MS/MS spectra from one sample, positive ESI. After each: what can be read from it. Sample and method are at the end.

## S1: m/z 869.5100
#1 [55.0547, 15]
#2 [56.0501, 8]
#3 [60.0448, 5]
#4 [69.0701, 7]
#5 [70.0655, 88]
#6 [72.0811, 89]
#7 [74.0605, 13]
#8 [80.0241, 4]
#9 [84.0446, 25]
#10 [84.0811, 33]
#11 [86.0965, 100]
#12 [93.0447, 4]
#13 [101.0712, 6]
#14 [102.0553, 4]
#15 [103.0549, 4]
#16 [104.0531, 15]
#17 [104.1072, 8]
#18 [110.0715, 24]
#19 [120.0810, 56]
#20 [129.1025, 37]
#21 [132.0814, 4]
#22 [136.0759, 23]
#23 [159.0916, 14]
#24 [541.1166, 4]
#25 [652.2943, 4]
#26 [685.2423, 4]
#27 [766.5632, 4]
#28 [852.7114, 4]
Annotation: Low-mass fragments fit 159.0916 C10H11N2+, 136.0759 C8H10NO+, 120.0810 C8H10N+, 110.0715 C5H8N3+, 104.1072 C5H14NO+, 101.0712 C4H9N2O+, 86.0965 C5H12N+, 84.0811 C5H10N+, 84.0446 C4H6NO+, 74.0605 C3H8NO+, 72.0811 C4H10N+, 70.0655 C4H8N+, 69.0701 C5H9+, 60.0448 C2H6NO+, 56.0501 C3H6N+, 55.0547 C4H7+. Possible markers: 136.0759 (tyrosine immonium), 120.0810 (phenylalanine immonium), 110.0715 (histidine immonium). Observed at 5.8 min.

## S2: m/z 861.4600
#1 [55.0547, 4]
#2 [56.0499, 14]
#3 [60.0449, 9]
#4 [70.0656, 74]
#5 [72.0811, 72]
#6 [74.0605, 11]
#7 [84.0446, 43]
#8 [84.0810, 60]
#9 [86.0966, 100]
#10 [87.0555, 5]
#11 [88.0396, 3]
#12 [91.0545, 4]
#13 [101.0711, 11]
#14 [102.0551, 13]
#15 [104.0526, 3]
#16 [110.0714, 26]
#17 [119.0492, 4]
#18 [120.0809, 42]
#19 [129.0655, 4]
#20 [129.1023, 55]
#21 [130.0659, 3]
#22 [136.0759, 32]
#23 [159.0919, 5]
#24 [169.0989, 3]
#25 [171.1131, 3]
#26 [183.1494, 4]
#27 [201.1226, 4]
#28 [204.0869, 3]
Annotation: Low-mass fragments fit 159.0919 C10H11N2+, 136.0759 C8H10NO+, 120.0809 C8H10N+, 110.0714 C5H8N3+, 102.0551 C4H8NO2+, 101.0711 C4H9N2O+, 87.0555 C3H7N2O+, 86.0966 C5H12N+, 84.0810 C5H10N+, 84.0446 C4H6NO+, 74.0605 C3H8NO+, 72.0811 C4H10N+, 70.0656 C4H8N+, 60.0449 C2H6NO+, 56.0499 C3H6N+. Possible markers: 136.0759 (tyrosine immonium), 120.0809 (phenylalanine immonium), 110.0714 (histidine immonium). Observed at 4.6 min.

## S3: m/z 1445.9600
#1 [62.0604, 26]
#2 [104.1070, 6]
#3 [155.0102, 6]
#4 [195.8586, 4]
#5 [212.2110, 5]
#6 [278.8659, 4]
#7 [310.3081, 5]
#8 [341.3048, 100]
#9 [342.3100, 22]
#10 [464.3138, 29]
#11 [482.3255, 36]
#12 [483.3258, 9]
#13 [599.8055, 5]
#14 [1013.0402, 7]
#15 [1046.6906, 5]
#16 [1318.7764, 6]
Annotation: Low-mass fragments fit 104.1070 C5H14NO+, 62.0604 C2H8NO+. Observed at 6.7 min.

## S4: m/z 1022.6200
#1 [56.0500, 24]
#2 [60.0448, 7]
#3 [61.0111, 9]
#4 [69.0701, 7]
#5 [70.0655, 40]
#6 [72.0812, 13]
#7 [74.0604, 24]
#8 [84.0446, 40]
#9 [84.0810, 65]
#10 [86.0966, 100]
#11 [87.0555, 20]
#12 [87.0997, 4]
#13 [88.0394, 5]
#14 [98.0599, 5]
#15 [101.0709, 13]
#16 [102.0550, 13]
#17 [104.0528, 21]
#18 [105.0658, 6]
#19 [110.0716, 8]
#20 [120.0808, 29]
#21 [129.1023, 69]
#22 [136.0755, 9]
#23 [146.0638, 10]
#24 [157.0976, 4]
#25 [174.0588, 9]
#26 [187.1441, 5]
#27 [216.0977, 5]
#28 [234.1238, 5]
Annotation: Low-mass fragments fit 136.0755 C8H10NO+, 120.0808 C8H10N+, 110.0716 C5H8N3+, 105.0658 C3H9N2O2+, 102.0550 C4H8NO2+, 101.0709 C4H9N2O+, 87.0555 C3H7N2O+, 86.0966 C5H12N+, 84.0810 C5H10N+, 84.0446 C4H6NO+, 74.0604 C3H8NO+, 72.0812 C4H10N+, 70.0655 C4H8N+, 69.0701 C5H9+, 60.0448 C2H6NO+, 56.0500 C3H6N+. Possible markers: 120.0808 (phenylalanine immonium), 86.0966 (leucine or isoleucine immonium), 84.0810 (lysine or pipecolate immonium). Observed at 4.2 min.

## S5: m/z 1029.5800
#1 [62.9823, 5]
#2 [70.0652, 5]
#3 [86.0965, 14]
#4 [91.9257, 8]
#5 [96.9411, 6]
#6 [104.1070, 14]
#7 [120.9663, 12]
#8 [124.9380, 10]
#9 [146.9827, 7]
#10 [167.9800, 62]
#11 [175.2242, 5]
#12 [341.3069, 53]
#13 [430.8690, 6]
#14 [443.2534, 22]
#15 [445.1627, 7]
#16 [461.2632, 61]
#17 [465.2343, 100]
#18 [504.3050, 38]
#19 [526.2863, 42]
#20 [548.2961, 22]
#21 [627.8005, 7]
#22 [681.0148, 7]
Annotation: Low-mass fragments fit 104.1070 C5H14NO+, 86.0965 C5H12N+, 70.0652 C4H8N+. Observed at 6.7 min.

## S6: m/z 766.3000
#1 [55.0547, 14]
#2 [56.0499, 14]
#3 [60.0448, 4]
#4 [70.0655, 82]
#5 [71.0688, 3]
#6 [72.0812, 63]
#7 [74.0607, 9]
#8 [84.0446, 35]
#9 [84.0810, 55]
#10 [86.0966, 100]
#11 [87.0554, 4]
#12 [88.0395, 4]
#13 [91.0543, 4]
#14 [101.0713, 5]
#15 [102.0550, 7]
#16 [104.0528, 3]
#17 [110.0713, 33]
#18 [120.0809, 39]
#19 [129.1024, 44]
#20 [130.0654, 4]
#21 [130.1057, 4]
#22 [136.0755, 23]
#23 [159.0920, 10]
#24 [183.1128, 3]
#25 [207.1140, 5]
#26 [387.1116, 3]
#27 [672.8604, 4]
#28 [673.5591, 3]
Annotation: Low-mass fragments fit 159.0920 C10H11N2+, 136.0755 C8H10NO+, 120.0809 C8H10N+, 110.0713 C5H8N3+, 102.0550 C4H8NO2+, 86.0966 C5H12N+, 84.0810 C5H10N+, 84.0446 C4H6NO+, 74.0607 C3H8NO+, 72.0812 C4H10N+, 70.0655 C4H8N+, 56.0499 C3H6N+, 55.0547 C4H7+. Possible markers: 136.0755 (tyrosine immonium), 120.0809 (phenylalanine immonium), 110.0713 (histidine immonium). Observed at 4.8 min.

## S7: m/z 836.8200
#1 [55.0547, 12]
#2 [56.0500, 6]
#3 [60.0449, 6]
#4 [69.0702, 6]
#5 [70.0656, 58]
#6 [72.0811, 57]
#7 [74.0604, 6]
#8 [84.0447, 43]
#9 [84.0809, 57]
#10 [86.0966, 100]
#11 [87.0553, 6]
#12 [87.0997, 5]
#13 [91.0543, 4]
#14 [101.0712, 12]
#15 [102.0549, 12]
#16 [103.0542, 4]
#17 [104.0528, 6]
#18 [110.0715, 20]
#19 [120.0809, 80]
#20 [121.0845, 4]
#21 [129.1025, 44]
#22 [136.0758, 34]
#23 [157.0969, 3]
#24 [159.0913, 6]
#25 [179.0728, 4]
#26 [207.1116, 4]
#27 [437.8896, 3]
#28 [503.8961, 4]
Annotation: Low-mass fragments fit 159.0913 C10H11N2+, 136.0758 C8H10NO+, 120.0809 C8H10N+, 110.0715 C5H8N3+, 102.0549 C4H8NO2+, 101.0712 C4H9N2O+, 87.0553 C3H7N2O+, 86.0966 C5H12N+, 84.0809 C5H10N+, 84.0447 C4H6NO+, 74.0604 C3H8NO+, 72.0811 C4H10N+, 70.0656 C4H8N+, 69.0702 C5H9+, 60.0449 C2H6NO+, 56.0500 C3H6N+, 55.0547 C4H7+. Possible markers: 136.0758 (tyrosine immonium), 120.0809 (phenylalanine immonium), 110.0715 (histidine immonium). Observed at 5.3 min.

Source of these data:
Organism: Mus musculus
Acquired on: Q Exactive
Preparation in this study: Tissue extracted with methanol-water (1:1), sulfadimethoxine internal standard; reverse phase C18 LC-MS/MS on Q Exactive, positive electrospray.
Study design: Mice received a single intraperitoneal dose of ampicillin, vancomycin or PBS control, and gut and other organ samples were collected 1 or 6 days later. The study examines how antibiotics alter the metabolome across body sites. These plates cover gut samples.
Extract: methanol-water (1:1)
Material: duodenum
Method: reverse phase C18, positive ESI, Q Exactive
Project: ABX 3D Mouse Plates 1-16
Keywords: 3DMouse
